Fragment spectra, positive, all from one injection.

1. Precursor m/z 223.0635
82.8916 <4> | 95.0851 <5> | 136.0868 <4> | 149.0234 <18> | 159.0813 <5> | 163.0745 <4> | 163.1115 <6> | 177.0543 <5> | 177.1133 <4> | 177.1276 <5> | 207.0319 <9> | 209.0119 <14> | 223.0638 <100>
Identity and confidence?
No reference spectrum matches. Formula: undetermined. Low-mass fragments fit 136.0868 C7H10N3+, 95.0851 C7H11+. Eluted at 698 s.

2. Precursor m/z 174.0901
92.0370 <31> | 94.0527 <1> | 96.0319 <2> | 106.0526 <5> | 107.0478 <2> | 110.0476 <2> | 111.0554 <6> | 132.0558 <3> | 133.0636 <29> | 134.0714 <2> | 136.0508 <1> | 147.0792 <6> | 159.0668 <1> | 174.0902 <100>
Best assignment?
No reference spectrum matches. Formula: undetermined. Neutral losses: HCN to 147.0792. Low-mass fragments fit 134.0714 C7H8N3+, 132.0558 C7H6N3+. Eluted at 687 s.

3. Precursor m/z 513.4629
83.0607 <4> | 109.1014 <10> [C8H13+] | 111.0439 <4> | 129.0546 <3> | 137.0965 <4> [C9H13O+] | 143.0706 <3> | 154.1227 <51> [C9H16NO+] | 183.1016 <3> | 186.1490 <100> [C10H20NO2+] | 201.1123 <3> | 215.1274 <3> | 282.2805 <6> | 418.3681 <5> [C27H48NO2+ loss of C3H13NO2] | 450.3948 <13> [C28H52NO3+ loss of C2H9NO]
What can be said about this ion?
Tentative composition C30H61N2O4+. Estimated probability 0.85. Eluted at 703 s.

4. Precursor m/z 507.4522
81.0702 <7> [C6H9+] | 93.0700 <93> [C7H9+] | 105.0699 <7> [C8H9+] | 107.0859 <6> [C8H11+] | 110.0965 <13> [C7H12N+] | 133.1013 <100> [C10H13+] | 150.1281 <8> [C10H16N+] | 151.1119 <74> [C10H15O+] | 168.1385 <42> [C10H18NO+] | 180.1385 <7> [C11H18NO+] | 263.2369 <9> [C18H31O+] | 280.2644 <8> [C18H34NO+] | 418.9952 <6> | 430.3689 <18> [C28H48NO2+ loss of C3H11NO]
Best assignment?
Tentative composition C31H59N2O3+. Another ion of the same compound would help confirm this. Estimated probability 0.90. Eluted at 690 s.

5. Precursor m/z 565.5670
95.0860 <2> | 154.1234 <2> | 281.2953 <30> [C18H37N2+] | 282.2795 <100> [C18H36NO+] | 299.3059 <22> [C18H39N2O+] | 309.3267 <31> [C20H41N2+] | 310.3107 <99> [C20H40NO+] | 327.3374 <21> [C20H43N2O+] | 565.5665 <16> [C36H73N2O2+ precursor]
Which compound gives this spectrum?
[M+H]+ of C36H72N2O2; probably N-[2-(hexadecanoylamino)ethyl]octadecanamide, CCCCCCCCCCCCCCCCCC(=O)NCCNC(=O)CCCCCCCCCCCCCCC or a near isomer. Class: Fatty Acyls. Estimated probability 0.73. Eluted at 701 s.
Chance of each structure for C36H72N2O2 [M+H]+: N-[2-(hexadecanoylamino)ethyl]octadecanamide, CCCCCCCCCCCCCCCCCC(=O)NCCNC(=O)CCCCCCCCCCCCCCC: 73%; other: 27%

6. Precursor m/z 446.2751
101.0597 <10> [C5H9O2+] | 111.0443 <23> [C6H7O2+] | 129.0547 <24> | 147.0655 <20> [C6H11O4+] | 165.0910 <7> [C10H13O2+] | 183.1018 <19> [C10H15O3+] | 201.1122 <79> [C10H17O4+] | 255.1601 <3> [C14H23O4+] | 292.1989 <4> | 311.1500 <4> | 329.1587 <11> [C16H25O7+] | 360.0300 <6> | 401.2174 <39> [C20H33O8+ loss of C2H7N] | 446.2751 <100> [C22H40NO8+ precursor]
Which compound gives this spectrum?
Tentative composition C22H40NO8+. Estimated probability 0.72. Eluted at 701 s.

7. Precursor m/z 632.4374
95.0856 <10> [C7H11+] | 109.1013 <9> [C8H13+] | 111.0442 <41> [C6H7O2+] | 115.0755 <14> [C6H11O2+] | 129.0547 <23> | 143.0704 <33> [C7H11O3+] | 161.0810 <29> [C7H13O4+] | 183.1017 <16> [C10H15O3+] | 183.1741 <16> [C12H23O+] | 201.1122 <14> [C10H17O4+] | 201.1849 <11> [C12H25O2+] | 215.1281 <68> [C11H19O4+] | 255.2321 <100> [C16H31O2+] | 401.2173 <11> [C20H33O8+]
What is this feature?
[M+NH4]+ of C33H58O10; a weak lead is CCCCCCCC(=O)OCCCCCC(=O)OCCCCCC(=O)OCCCCCC(=O)OCCCCCC(=O)OC or something close to it. Estimated probability 0.50. Eluted at 691 s.

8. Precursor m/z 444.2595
81.0701 <12> [C6H9+] | 95.0857 <13> [C7H11+] | 101.0599 <11> [C5H9O2+] | 111.0439 <32> [C6H7O2+] | 115.0756 <17> [C6H11O2+] | 129.0547 <39> | 147.0654 <20> [C6H11O4+] | 180.1019 <24> [C10H14NO2+] | 183.1014 <19> [C10H15O3+] | 201.1123 <100> [C10H17O4+] | 263.2369 <12> [C18H31O+] | 299.2561 <12> | 329.1616 <14> [C19H23NO4+•] | 401.2173 <21> [C20H33O8+ loss of C2H5N]
What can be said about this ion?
Tentative composition C22H38NO8+. Estimated probability 0.75. Eluted at 702 s.

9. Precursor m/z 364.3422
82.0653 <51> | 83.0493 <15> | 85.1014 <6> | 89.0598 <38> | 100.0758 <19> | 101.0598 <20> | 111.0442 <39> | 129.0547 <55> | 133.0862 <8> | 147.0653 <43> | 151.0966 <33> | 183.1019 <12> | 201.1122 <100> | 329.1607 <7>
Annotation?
Tentative composition C20H46NO4+. Eluted at 689 s.

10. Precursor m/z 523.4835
81.0701 <2> | 95.0857 <3> | 123.0803 <6> [C8H11O+] | 124.0871 <5> | 145.1225 <6> [C8H17O2+] | 146.0963 <4> | 147.0807 <31> [C10H11O+] | 164.1072 <100> [C10H14NO+] | 165.0910 <50> [C10H13O2+] | 182.1177 <5> [C10H16NO2+] | 197.1168 <4> [C11H17O3+] | 210.1484 <3> | 282.2799 <5> [C18H36NO+] | 446.3609 <5>
Which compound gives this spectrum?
Tentative composition C32H63N2O3+. Another ion of the same compound would help confirm this. Estimated probability 0.69. Eluted at 691 s.

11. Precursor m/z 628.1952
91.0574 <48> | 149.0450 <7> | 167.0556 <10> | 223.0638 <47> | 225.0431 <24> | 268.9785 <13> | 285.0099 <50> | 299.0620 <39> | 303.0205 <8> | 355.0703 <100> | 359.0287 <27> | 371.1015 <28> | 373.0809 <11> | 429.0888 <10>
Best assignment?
Reads as siloxane background ion. Estimated probability 0.95. Eluted at 700 s.

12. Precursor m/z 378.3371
96.0809 <100> [C6H10N+] | 97.0649 <31> [C6H9O+] | 101.0599 <4> | 111.0441 <17> [C6H7O2+] | 114.0915 <73> [C6H12NO+] | 115.0755 <6> [C6H11O2+] | 129.0546 <11> | 143.0704 <22> | 147.0652 <3> | 161.0810 <18> | 183.1020 <5> | 201.1127 <10> | 215.1281 <31> | 282.2805 <2>
Identity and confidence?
Ion C24H44NO2+, likely [M+H]+ of C24H43NO2; structure open. Estimated probability 0.74. Eluted at 697 s.

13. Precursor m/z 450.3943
93.0700 <58> [C7H9+] | 101.0598 <21> [C5H9O2+] | 107.0856 <66> [C8H11+] | 111.0442 <67> [C6H7O2+] | 123.1169 <85> [C9H15+] | 129.0548 <54> | 133.1013 <63> [C10H13+] | 143.0704 <62> [C7H11O3+] | 147.0652 <20> | 151.1119 <45> [C10H15O+] | 161.0811 <65> | 201.1122 <36> | 215.1282 <100> | 282.2792 <31> [C18H36NO+]
Best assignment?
Ion C28H52NO3+, likely [M+H]+ of C28H51NO3; structure open. This scan alone may not settle the call. Estimated probability 0.92. Eluted at 690 s.
Chance of each structure for C28H51NO3 [M+H]+: CCCCCCCCC=CCCCCCCCC(=O)NCC1(CC(=O)OC)CCCCC1 (in silico): 13%; other: 87%

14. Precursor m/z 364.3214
82.0654 <85> [C5H8N+] | 83.0493 <23> [C5H7O+] | 85.1014 <15> [C6H13+] | 89.0599 <100> | 100.0758 <39> [C5H10NO+] | 101.0599 <11> [C5H9O2+] | 107.0705 <6> | 111.0442 <21> [C6H7O2+] | 129.0547 <23> | 133.0861 <28> | 147.0654 <20> | 151.0967 <75> | 201.1124 <48> | 347.3161 <21>
Best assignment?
Ion formula C23H42NO2+; adduct and structure open. This scan alone may not settle the call. Estimated probability 0.97. Eluted at 688 s.

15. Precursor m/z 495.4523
81.0701 <5> [C6H9+] | 91.0543 <6> [C7H7+] | 93.0699 <97> [C7H9+] | 105.0699 <5> [C8H9+] | 107.0855 <4> [C8H11+] | 110.0965 <9> [C7H12N+] | 133.1012 <100> [C10H13+] | 150.1279 <9> [C10H16N+] | 151.1118 <89> [C10H15O+] | 168.1384 <19> [C10H18NO+] | 247.2422 <5> [C18H31+] | 265.2528 <5> [C18H33O+] | 282.2793 <32> [C18H36NO+] | 432.3836 <5> [C28H50NO2+ loss of C2H9NO]
Best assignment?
Tentative composition C30H59N2O3+. Another ion of the same compound would help confirm this. Estimated probability 0.82. Eluted at 689 s.

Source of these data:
Source given for the study: environmental samples
Mass spectrometer: Q Exactive
Preparation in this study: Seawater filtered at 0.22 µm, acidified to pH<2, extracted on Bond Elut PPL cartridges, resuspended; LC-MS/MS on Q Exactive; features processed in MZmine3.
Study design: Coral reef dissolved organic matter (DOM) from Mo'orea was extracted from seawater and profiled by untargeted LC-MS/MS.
Method: Q Exactive LC-MS/MS, PPL extract
Setting: coral reef, Mo'orea
Material: seawater DOM (PPL extract)
Dataset: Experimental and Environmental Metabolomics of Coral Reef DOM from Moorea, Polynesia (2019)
